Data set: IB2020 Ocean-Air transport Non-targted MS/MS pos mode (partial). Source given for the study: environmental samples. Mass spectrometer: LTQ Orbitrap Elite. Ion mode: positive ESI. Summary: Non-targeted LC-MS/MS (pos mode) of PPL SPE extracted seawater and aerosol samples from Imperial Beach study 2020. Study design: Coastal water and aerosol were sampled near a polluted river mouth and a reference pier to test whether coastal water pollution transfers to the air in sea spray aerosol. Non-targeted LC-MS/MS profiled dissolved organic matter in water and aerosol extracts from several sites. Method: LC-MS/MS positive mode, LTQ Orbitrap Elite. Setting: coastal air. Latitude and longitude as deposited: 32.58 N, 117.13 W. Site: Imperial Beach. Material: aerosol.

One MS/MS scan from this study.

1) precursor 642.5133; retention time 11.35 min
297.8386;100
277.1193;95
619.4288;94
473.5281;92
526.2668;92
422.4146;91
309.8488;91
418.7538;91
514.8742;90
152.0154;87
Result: The ion is C33H72NO10+. This scan alone may not settle the call.
